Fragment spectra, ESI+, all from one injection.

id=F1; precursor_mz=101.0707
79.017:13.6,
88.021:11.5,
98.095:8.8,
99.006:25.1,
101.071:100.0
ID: Tentative composition C4H9N2O+. Elutes at 7.7 min.

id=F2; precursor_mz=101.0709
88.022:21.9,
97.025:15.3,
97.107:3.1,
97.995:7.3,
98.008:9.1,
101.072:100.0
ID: Tentative composition C4H9N2O+. This scan alone may not settle the call. Elutes at 8.2 min.

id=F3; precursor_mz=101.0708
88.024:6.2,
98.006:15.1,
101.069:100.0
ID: Tentative composition C4H9N2O+. Elutes at 8.8 min.

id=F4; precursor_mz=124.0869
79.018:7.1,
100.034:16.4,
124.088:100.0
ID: The ion is C6H10N3+. This scan alone may not settle the call. Elutes at 8.0 min.

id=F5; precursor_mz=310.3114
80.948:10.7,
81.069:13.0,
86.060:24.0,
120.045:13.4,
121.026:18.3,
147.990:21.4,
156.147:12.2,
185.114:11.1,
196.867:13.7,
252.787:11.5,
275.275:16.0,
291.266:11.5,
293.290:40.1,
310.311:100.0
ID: Tentative composition C20H40NO+. This scan alone may not settle the call. Elutes at 8.1 min.

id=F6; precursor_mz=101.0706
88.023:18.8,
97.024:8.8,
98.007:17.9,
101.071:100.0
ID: The ion is C4H9N2O+. This scan alone may not settle the call. Elutes at 8.0 min.

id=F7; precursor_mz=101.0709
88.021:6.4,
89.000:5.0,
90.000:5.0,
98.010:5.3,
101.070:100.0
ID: Likely formula C4H8N2O ([M+H]+, ion C4H9N2O+). Elutes at 8.5 min.

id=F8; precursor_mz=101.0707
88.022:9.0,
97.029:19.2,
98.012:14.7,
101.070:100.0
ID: Tentative composition C4H9N2O+. Elutes at 7.9 min.

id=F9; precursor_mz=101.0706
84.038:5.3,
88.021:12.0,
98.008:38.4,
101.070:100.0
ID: Tentative composition C4H9N2O+. Elutes at 8.4 min.

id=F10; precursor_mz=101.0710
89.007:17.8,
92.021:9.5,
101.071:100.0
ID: Tentative composition C4H9N2O+. This scan alone may not settle the call. Elutes at 8.1 min.

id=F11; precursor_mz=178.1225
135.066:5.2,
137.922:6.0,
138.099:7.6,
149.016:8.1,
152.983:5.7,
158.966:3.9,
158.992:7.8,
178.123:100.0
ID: Tentative composition C11H16NO+. Elutes at 8.2 min.

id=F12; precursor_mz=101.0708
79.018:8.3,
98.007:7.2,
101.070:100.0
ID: Tentative composition C4H9N2O+. This scan alone may not settle the call. Elutes at 8.3 min.

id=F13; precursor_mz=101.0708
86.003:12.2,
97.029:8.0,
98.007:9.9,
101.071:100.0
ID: Tentative composition C4H9N2O+. This scan alone may not settle the call. Elutes at 8.5 min.

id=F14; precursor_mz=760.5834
124.998:4.0,
184.075:100.0 (C12H10NO+),
185.081:3.7,
268.873:3.1,
503.997:3.4,
525.364:3.3,
719.329:3.1,
758.521:4.1,
758.572:16.7,
760.586:27.2 (C42H83NO8P+ (precursor))
ID: Likely formula C42H82NO8P ([M+H]+, ion C42H83NO8P+). Likely class: Glycerophospholipids. This scan alone may not settle the call. Elutes at 7.7 min.

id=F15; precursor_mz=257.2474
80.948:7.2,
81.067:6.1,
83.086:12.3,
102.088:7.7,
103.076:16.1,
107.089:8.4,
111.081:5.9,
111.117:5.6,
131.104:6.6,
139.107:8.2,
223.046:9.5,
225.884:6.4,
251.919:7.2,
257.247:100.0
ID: The ion is C16H33O2+. Elutes at 7.7 min.

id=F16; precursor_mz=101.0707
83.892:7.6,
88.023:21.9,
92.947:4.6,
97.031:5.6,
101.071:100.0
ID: Tentative composition C4H9N2O+. Elutes at 8.2 min.

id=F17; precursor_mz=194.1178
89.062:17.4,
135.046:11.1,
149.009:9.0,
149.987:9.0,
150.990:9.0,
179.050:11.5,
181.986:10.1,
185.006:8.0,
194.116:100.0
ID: The ion is C11H16NO2+. This scan alone may not settle the call. Elutes at 8.5 min.

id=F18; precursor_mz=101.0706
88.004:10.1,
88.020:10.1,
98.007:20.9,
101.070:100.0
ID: The ion is C4H9N2O+. This scan alone may not settle the call. Elutes at 8.0 min.

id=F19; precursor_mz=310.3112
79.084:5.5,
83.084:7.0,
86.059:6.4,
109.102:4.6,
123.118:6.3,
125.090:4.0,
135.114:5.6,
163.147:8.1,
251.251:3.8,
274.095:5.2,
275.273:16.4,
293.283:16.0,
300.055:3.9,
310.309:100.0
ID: Probably FA 20:1 amide, C20H39NO, as [M+H]+. Elutes at 8.1 min.

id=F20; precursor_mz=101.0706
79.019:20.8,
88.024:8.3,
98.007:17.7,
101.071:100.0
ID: Tentative composition C4H9N2O+. This scan alone may not settle the call. Elutes at 8.0 min.

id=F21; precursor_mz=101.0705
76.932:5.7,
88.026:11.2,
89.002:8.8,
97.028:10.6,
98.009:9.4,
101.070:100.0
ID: Likely formula C4H8N2O ([M+H]+, ion C4H9N2O+). Elutes at 8.4 min.

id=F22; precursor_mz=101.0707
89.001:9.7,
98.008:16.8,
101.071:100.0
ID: Tentative composition C4H9N2O+. This scan alone may not settle the call. Elutes at 8.7 min.

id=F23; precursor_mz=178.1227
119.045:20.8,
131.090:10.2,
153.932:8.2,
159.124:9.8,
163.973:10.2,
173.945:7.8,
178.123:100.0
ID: Tentative composition C11H16NO+. This scan alone may not settle the call. Elutes at 8.2 min.

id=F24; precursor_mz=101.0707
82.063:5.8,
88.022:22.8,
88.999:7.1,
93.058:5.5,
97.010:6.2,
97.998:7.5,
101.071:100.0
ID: Tentative composition C4H9N2O+. Elutes at 8.5 min.

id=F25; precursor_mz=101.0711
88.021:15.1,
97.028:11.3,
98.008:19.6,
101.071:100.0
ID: Likely formula C4H8N2O ([M+H]+, ion C4H9N2O+). Elutes at 8.2 min.

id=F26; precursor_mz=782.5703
124.998:6.0,
146.979:3.2,
162.909:3.2,
184.073:100.0 (C5H15NO4P+),
185.080:8.7 (C9H13O4+),
220.934:3.7,
344.815:3.9,
616.628:4.7,
701.543:3.9,
710.407:3.8,
723.499:6.1,
730.041:3.5,
780.562:3.8,
782.568:58.3
ID: Likely formula C44H80NO8P ([M+H]+, ion C44H81NO8P+). Elutes at 7.5 min.

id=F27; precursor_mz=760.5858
124.997:4.1,
184.073:100.0 (C5H15NO4P+),
185.075:13.4,
221.123:3.0,
490.901:3.3,
758.567:7.0,
760.589:44.5 (C42H83NO8P+ (precursor))
ID: Likely formula C42H82NO8P ([M+H]+, ion C42H83NO8P+). Likely class: Glycerophospholipids. Elutes at 7.8 min.

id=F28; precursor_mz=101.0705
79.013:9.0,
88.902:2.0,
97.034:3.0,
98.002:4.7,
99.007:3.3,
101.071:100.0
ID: The ion is C4H9N2O+. This scan alone may not settle the call. Elutes at 8.3 min.

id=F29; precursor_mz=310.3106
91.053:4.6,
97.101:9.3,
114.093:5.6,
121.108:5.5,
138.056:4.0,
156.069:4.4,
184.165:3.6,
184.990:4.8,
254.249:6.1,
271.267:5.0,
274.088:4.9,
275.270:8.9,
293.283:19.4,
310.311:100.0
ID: Tentative composition C20H40NO+. Elutes at 8.2 min.

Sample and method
Organism or sample type: Mus musculus
Instrument: Bruker impact HD (Q-TOF)
Time: embryonic day 15.5
Project: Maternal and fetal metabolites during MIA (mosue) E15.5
